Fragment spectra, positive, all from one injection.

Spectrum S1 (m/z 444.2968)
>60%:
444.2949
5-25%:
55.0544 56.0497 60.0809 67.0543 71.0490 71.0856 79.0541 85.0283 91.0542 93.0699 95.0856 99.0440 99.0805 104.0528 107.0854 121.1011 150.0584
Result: Best ion formula, uncertain: C23H42NO7+. Elutes at 292 s.
Annotated peaks: 55.0544: C4H7+; 56.0497: C3H6N+; 60.0809: C3H10N+; 67.0543: C5H7+; 71.0490: C4H7O+; 71.0856: C5H11+; 79.0541: C6H7+; 85.0283: C4H5O2+; 91.0542: C7H7+; 93.0699: C7H9+; 95.0856: C7H11+; 99.0440: C5H7O2+; 99.0805: C6H11O+; 107.0854: C8H11+; 121.1011: C9H13+; 444.2949: precursor

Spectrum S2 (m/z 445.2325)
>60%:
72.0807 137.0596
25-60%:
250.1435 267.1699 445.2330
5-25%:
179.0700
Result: [M+H]+ of C24H32N2O6; best candidate, uncertain: JBIR-94, COc1cc(CCC(=O)NCCCCNC(=O)CCc2ccc(O)c(OC)c2)ccc1O. Class: Phenols. Elutes at 289 s.
Ranked candidates for C24H32N2O6 [M+H]+: JBIR-94, COc1cc(CCC(=O)NCCCCNC(=O)CCc2ccc(O)c(OC)c2)ccc1O, p=69%; none of these, p=31%
Annotated peaks: 72.0807: C4H10N+; 137.0596: C8H9O2+; 179.0700: C10H11O3+; 250.1435: C14H20NO3+; 267.1699: C14H23N2O3+; 445.2330: precursor

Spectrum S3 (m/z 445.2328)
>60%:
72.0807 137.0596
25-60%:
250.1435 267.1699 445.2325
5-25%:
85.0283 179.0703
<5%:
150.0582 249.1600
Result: [M+H]+ of C24H32N2O6; best candidate, uncertain: JBIR-94, COc1cc(CCC(=O)NCCCCNC(=O)CCc2ccc(O)c(OC)c2)ccc1O. Class: Phenols. Elutes at 292 s.
Ranked candidates for C24H32N2O6 [M+H]+: JBIR-94, COc1cc(CCC(=O)NCCCCNC(=O)CCc2ccc(O)c(OC)c2)ccc1O, p=67%; none of these, p=33%
Annotated peaks: 72.0807: C4H10N+; 85.0283: C4H5O2+; 137.0596: C8H9O2+; 179.0703: C10H11O3+; 249.1600: C14H21N2O2+; 250.1435: C14H20NO3+; 267.1699: C14H23N2O3+; 445.2325: precursor

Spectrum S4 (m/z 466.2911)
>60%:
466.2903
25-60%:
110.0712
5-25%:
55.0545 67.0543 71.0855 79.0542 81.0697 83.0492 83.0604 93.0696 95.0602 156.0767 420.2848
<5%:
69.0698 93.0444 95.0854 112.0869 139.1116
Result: Best ion formula, uncertain: C24H40N3O6+. Elutes at 292 s.
Annotated peaks: 55.0545: C4H7+; 67.0543: C5H7+; 69.0698: C5H9+; 71.0855: C5H11+; 79.0542: C6H7+; 81.0697: C6H9+; 83.0492: C5H7O+; 83.0604: C4H7N2+; 93.0444: C5H5N2+; 93.0696: C7H9+; 95.0602: C5H7N2+; 95.0854: C7H11+; 110.0712: C5H8N3+; 112.0869: C5H10N3+; 139.1116: C9H15O+; 156.0767: C6H10N3O2+; 420.2848: C23H38N3O4+; 466.2903: precursor

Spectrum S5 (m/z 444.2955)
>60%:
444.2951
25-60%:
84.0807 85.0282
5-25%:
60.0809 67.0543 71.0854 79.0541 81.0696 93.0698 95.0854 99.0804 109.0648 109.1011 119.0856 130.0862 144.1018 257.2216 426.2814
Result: Likely formula C23H41NO7 ([M+H]+, ion C23H42NO7+). Elutes at 303 s.
Annotated peaks: 60.0809: C3H10N+; 67.0543: C5H7+; 71.0854: C5H11+; 79.0541: C6H7+; 81.0696: C6H9+; 84.0807: C5H10N+; 85.0282: C4H5O2+; 93.0698: C7H9+; 95.0854: C7H11+; 99.0804: C6H11O+; 109.0648: C7H9O+; 109.1011: C8H13+; 119.0856: C9H11+; 130.0862: C6H12NO2+; 144.1018: C7H14NO2+; 444.2951: precursor

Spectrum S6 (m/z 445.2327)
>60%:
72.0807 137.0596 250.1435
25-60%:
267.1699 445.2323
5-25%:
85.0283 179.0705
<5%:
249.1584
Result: [M+H]+ of C24H32N2O6; best candidate, uncertain: JBIR-94, COc1cc(CCC(=O)NCCCCNC(=O)CCc2ccc(O)c(OC)c2)ccc1O. Class: Phenols. Elutes at 308 s.
Ranked candidates for C24H32N2O6 [M+H]+: JBIR-94, COc1cc(CCC(=O)NCCCCNC(=O)CCc2ccc(O)c(OC)c2)ccc1O, p=68%; none of these, p=32%
Annotated peaks: 72.0807: C4H10N+; 85.0283: C4H5O2+; 137.0596: C8H9O2+; 179.0705: C10H11O3+; 250.1435: C14H20NO3+; 267.1699: C14H23N2O3+; 445.2323: precursor

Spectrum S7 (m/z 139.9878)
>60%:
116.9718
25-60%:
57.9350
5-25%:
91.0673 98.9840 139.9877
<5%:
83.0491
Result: Likely inorganic or metal-containing ion. Elutes at 302 s.

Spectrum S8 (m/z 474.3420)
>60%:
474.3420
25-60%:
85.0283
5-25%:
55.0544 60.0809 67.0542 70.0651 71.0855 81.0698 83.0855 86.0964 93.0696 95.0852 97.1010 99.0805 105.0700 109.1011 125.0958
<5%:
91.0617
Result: Tentatively the lipid CAR 18:1;O3 (C25H47NO7, [M+H]+). Elutes at 295 s.
Annotated peaks: 55.0544: C4H7+; 60.0809: C3H10N+; 67.0542: C5H7+; 70.0651: C4H8N+; 71.0855: C5H11+; 81.0698: C6H9+; 83.0855: C6H11+; 85.0283: C4H5O2+; 86.0964: C5H12N+; 93.0696: C7H9+; 95.0852: C7H11+; 97.1010: C7H13+; 99.0805: C6H11O+; 105.0700: C8H9+; 109.1011: C8H13+; 125.0958: C8H13O+; 474.3420: precursor

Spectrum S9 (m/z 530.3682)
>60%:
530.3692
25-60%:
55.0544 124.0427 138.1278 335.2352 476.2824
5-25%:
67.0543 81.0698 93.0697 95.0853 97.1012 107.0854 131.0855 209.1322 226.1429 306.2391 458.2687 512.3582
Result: Best ion formula, uncertain: C28H52NO8+. This scan alone may not settle the call. Elutes at 315 s.
Annotated peaks: 55.0544: C4H7+; 67.0543: C5H7+; 81.0698: C6H9+; 93.0697: C7H9+; 95.0853: C7H11+; 97.1012: C7H13+; 107.0854: C8H11+; 131.0855: C10H11+; 138.1278: C9H16N+; 209.1322: C16H17+; 226.1429: C12H20NO3+; 512.3582: C28H50NO7+; 530.3692: precursor

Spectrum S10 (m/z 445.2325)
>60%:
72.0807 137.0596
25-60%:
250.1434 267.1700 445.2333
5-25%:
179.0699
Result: [M+H]+ of C24H32N2O6; best candidate, uncertain: JBIR-94, COc1cc(CCC(=O)NCCCCNC(=O)CCc2ccc(O)c(OC)c2)ccc1O. Class: Phenols. Elutes at 304 s.
Ranked candidates for C24H32N2O6 [M+H]+: JBIR-94, COc1cc(CCC(=O)NCCCCNC(=O)CCc2ccc(O)c(OC)c2)ccc1O, p=68%; none of these, p=32%
Annotated peaks: 72.0807: C4H10N+; 137.0596: C8H9O2+; 179.0699: C10H11O3+; 250.1434: C14H20NO3+; 267.1700: C14H23N2O3+; 445.2333: precursor

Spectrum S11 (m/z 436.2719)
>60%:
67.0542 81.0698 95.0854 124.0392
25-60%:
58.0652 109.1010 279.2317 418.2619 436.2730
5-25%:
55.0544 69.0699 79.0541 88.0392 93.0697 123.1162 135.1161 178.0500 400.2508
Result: Precursor loses H2O to 418.2619, 2 H2O to 400.2508. Formula candidates: C21H42NO6S+ (96% of fragment height); C24H39ClN3O2+ (93% of fragment height); C23H39N3O3P+ (93% of fragment height). Top candidate: [M+H]+ of C21H41NO6S. If C21H42NO6S+: fragment formulas: 418.2619 C21H40NO5S+, 400.2508 C21H38NO4S+, 279.2317 C18H31O2+, 178.0500 C9H8NO3+, 135.1161 C10H15+, 124.0392 C6H6NO2+, 123.1162 C9H15+, 109.1010 C8H13+, 95.0854 C7H11+, 93.0697 C7H9+, 88.0392 C3H6NO2+, 81.0698 C6H9+, 79.0541 C6H7+, 69.0699 C5H9+, 67.0542 C5H7+, 58.0652 C3H8N+, 55.0544 C4H7+. Elutes at 312 s.

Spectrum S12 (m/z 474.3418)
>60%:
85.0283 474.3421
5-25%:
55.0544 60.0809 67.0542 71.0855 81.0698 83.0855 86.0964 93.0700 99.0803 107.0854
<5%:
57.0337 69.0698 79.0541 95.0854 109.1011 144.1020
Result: Tentatively the lipid CAR 18:1;O3 (C25H47NO7, [M+H]+). Elutes at 292 s.
Annotated peaks: 55.0544: C4H7+; 57.0337: C3H5O+; 60.0809: C3H10N+; 67.0542: C5H7+; 69.0698: C5H9+; 71.0855: C5H11+; 79.0541: C6H7+; 81.0698: C6H9+; 83.0855: C6H11+; 85.0283: C4H5O2+; 86.0964: C5H12N+; 93.0700: C7H9+; 95.0854: C7H11+; 99.0803: C6H11O+; 107.0854: C8H11+; 109.1011: C8H13+; 144.1020: C7H14NO2+; 474.3421: precursor

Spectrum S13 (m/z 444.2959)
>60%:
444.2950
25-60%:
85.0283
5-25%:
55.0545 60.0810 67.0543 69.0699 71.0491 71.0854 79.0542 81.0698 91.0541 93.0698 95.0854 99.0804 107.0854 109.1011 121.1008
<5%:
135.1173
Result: Best ion formula, uncertain: C23H42NO7+. Elutes at 295 s.
Annotated peaks: 55.0545: C4H7+; 60.0810: C3H10N+; 67.0543: C5H7+; 69.0699: C5H9+; 71.0491: C4H7O+; 71.0854: C5H11+; 79.0542: C6H7+; 81.0698: C6H9+; 85.0283: C4H5O2+; 91.0541: C7H7+; 93.0698: C7H9+; 95.0854: C7H11+; 99.0804: C6H11O+; 107.0854: C8H11+; 109.1011: C8H13+; 121.1008: C9H13+; 135.1173: C10H15+; 444.2950: precursor

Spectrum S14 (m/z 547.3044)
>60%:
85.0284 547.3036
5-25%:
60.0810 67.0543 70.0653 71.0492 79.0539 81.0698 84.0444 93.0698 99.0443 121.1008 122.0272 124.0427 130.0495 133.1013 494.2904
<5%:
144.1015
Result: Likely formula C26H43NO8S ([M+NH4]+, ion C26H47N2O8S+). This scan alone may not settle the call. Elutes at 294 s.
Annotated peaks: 60.0810: C3H10N+; 67.0543: C5H7+; 70.0653: C4H8N+; 71.0492: C4H7O+; 79.0539: C6H7+; 81.0698: C6H9+; 84.0444: C4H6NO+; 85.0284: C4H5O2+; 93.0698: C7H9+; 99.0443: C5H7O2+; 121.1008: C9H13+; 122.0272: C3H8NO2S+; 124.0427: C3H10NO2S+; 130.0495: C5H8NO3+; 133.1013: C10H13+; 144.1015: C7H14NO2+; 547.3036: precursor

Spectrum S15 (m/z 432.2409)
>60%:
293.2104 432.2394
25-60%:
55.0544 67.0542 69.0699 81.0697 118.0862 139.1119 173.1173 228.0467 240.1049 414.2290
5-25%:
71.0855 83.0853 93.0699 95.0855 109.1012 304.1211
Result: Best ion formula, uncertain: C21H38NO6S+. This scan alone may not settle the call. Elutes at 305 s.
Annotated peaks: 55.0544: C4H7+; 67.0542: C5H7+; 69.0699: C5H9+; 71.0855: C5H11+; 81.0697: C6H9+; 83.0853: C6H11+; 93.0699: C7H9+; 95.0855: C7H11+; 109.1012: C8H13+; 118.0862: C5H12NO2+; 139.1119: C9H15O+; 173.1173: C9H17O3+; 228.0467: C13H10NOS+; 240.1049: C12H18NO2S+; 293.2104: C18H29O3+; 304.1211: C13H22NO5S+; 414.2290: C21H36NO5S+; 432.2394: precursor

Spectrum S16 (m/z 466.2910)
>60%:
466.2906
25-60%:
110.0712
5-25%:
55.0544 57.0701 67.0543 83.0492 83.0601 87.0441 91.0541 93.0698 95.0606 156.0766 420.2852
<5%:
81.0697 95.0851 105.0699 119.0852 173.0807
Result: Best ion formula, uncertain: C24H40N3O6+. This scan alone may not settle the call. Elutes at 300 s.
Annotated peaks: 55.0544: C4H7+; 57.0701: C4H9+; 67.0543: C5H7+; 81.0697: C6H9+; 83.0492: C5H7O+; 83.0601: C4H7N2+; 87.0441: C4H7O2+; 91.0541: C7H7+; 93.0698: C7H9+; 95.0606: C5H7N2+; 95.0851: C7H11+; 105.0699: C8H9+; 110.0712: C5H8N3+; 119.0852: C9H11+; 156.0766: C6H10N3O2+; 173.0807: C8H13O4+; 420.2852: C23H38N3O4+; 466.2906: precursor

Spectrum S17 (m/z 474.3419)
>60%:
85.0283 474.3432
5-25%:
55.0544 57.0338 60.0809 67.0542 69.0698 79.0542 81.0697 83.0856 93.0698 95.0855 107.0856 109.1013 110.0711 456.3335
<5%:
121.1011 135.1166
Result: Tentatively the lipid CAR 18:1;O3 (C25H47NO7, [M+H]+). Elutes at 305 s.
Annotated peaks: 55.0544: C4H7+; 57.0338: C3H5O+; 60.0809: C3H10N+; 67.0542: C5H7+; 69.0698: C5H9+; 79.0542: C6H7+; 81.0697: C6H9+; 83.0856: C6H11+; 85.0283: C4H5O2+; 93.0698: C7H9+; 95.0855: C7H11+; 107.0856: C8H11+; 109.1013: C8H13+; 121.1011: C9H13+; 135.1166: C10H15+; 474.3432: precursor

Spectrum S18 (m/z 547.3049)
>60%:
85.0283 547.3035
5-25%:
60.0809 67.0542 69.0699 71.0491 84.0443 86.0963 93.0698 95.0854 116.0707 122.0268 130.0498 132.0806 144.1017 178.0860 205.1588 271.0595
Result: Likely formula C26H43NO8S ([M+NH4]+, ion C26H47N2O8S+). This scan alone may not settle the call. Elutes at 288 s.
Annotated peaks: 60.0809: C3H10N+; 67.0542: C5H7+; 69.0699: C5H9+; 71.0491: C4H7O+; 84.0443: C4H6NO+; 85.0283: C4H5O2+; 86.0963: C5H12N+; 93.0698: C7H9+; 95.0854: C7H11+; 116.0707: C5H10NO2+; 122.0268: C3H8NO2S+; 130.0498: C5H8NO3+; 132.0806: C9H10N+; 144.1017: C7H14NO2+; 178.0860: C10H12NO2+; 205.1588: C14H21O+; 547.3035: precursor

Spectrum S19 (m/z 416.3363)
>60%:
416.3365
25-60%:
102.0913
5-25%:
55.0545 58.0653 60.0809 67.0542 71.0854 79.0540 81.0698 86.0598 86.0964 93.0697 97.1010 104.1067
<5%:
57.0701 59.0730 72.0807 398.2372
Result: Best ion formula, uncertain: C23H46NO5+. Elutes at 301 s.
Annotated peaks: 55.0545: C4H7+; 57.0701: C4H9+; 58.0653: C3H8N+; 60.0809: C3H10N+; 67.0542: C5H7+; 71.0854: C5H11+; 72.0807: C4H10N+; 79.0540: C6H7+; 81.0698: C6H9+; 86.0598: C4H8NO+; 86.0964: C5H12N+; 93.0697: C7H9+; 97.1010: C7H13+; 102.0913: C5H12NO+; 104.1067: C5H14NO+; 416.3365: precursor

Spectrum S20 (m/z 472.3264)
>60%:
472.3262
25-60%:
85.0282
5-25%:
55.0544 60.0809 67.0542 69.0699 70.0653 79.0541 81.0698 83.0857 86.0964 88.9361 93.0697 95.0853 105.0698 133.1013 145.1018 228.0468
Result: Likely formula C25H45NO7 ([M+H]+, ion C25H46NO7+). Class: Fatty Acyls. Elutes at 305 s.
Annotated peaks: 55.0544: C4H7+; 60.0809: C3H10N+; 67.0542: C5H7+; 69.0699: C5H9+; 70.0653: C4H8N+; 79.0541: C6H7+; 81.0698: C6H9+; 83.0857: C6H11+; 85.0282: C4H5O2+; 86.0964: C5H12N+; 93.0697: C7H9+; 95.0853: C7H11+; 105.0698: C8H9+; 133.1013: C10H13+; 145.1018: C11H13+; 472.3262: precursor

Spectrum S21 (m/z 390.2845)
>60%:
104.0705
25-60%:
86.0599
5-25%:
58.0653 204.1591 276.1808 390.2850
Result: Best ion formula, uncertain: C20H40NO6+. This scan alone may not settle the call. Elutes at 292 s.
Annotated peaks: 58.0653: C3H8N+; 86.0599: C4H8NO+; 104.0705: C4H10NO2+; 204.1591: C10H22NO3+; 276.1808: C13H26NO5+; 390.2850: precursor

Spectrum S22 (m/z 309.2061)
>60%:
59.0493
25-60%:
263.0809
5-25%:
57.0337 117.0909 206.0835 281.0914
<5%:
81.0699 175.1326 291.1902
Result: Best ion formula, uncertain: C18H29O4+. Elutes at 297 s.
Annotated peaks: 57.0337: C3H5O+; 59.0493: C3H7O+; 81.0699: C6H9+; 117.0909: C6H13O2+; 175.1326: C9H19O3+

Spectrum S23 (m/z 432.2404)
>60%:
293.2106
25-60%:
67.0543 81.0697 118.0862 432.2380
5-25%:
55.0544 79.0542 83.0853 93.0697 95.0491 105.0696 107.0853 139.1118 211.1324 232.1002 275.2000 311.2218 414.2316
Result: Best ion formula, uncertain: C21H38NO6S+. This scan alone may not settle the call. Elutes at 302 s.
Annotated peaks: 55.0544: C4H7+; 67.0543: C5H7+; 79.0542: C6H7+; 81.0697: C6H9+; 83.0853: C6H11+; 93.0697: C7H9+; 95.0491: C6H7O+; 105.0696: C8H9+; 107.0853: C8H11+; 118.0862: C5H12NO2+; 139.1118: C9H15O+; 211.1324: C12H19O3+; 232.1002: C10H18NO3S+; 275.2000: C18H27O2+; 293.2106: C18H29O3+; 311.2218: C18H31O4+; 414.2316: C21H36NO5S+; 432.2380: precursor

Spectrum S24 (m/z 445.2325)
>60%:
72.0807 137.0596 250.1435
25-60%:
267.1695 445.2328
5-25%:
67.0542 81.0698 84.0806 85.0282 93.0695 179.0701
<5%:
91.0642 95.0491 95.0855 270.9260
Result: [M+H]+ of C24H32N2O6; best candidate, uncertain: JBIR-94, COc1cc(CCC(=O)NCCCCNC(=O)CCc2ccc(O)c(OC)c2)ccc1O. Class: Phenols. Elutes at 312 s.
Ranked candidates for C24H32N2O6 [M+H]+: JBIR-94, COc1cc(CCC(=O)NCCCCNC(=O)CCc2ccc(O)c(OC)c2)ccc1O, p=67%; none of these, p=33%
Annotated peaks: 67.0542: C5H7+; 72.0807: C4H10N+; 81.0698: C6H9+; 84.0806: C5H10N+; 85.0282: C4H5O2+; 93.0695: C7H9+; 95.0491: C6H7O+; 95.0855: C7H11+; 137.0596: C8H9O2+; 179.0701: C10H11O3+; 250.1435: C14H20NO3+; 267.1695: C14H23N2O3+; 445.2328: precursor

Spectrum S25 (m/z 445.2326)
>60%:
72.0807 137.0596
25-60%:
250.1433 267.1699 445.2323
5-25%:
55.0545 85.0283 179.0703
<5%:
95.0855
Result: [M+H]+ of C24H32N2O6; best candidate, uncertain: JBIR-94, COc1cc(CCC(=O)NCCCCNC(=O)CCc2ccc(O)c(OC)c2)ccc1O. Class: Phenols. Elutes at 296 s.
Ranked candidates for C24H32N2O6 [M+H]+: JBIR-94, COc1cc(CCC(=O)NCCCCNC(=O)CCc2ccc(O)c(OC)c2)ccc1O, p=67%; none of these, p=33%
Annotated peaks: 55.0545: C4H7+; 72.0807: C4H10N+; 85.0283: C4H5O2+; 95.0855: C7H11+; 137.0596: C8H9O2+; 179.0703: C10H11O3+; 250.1433: C14H20NO3+; 267.1699: C14H23N2O3+; 445.2323: precursor

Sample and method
Source: Mus musculus
MS platform: Q Exactive
Genotype: Baat knockout
Extract: 70% methanol
Material: feces
Study: BAAT knockout mouse metabolome
Keywords: Mouse, bile acid, BAAT
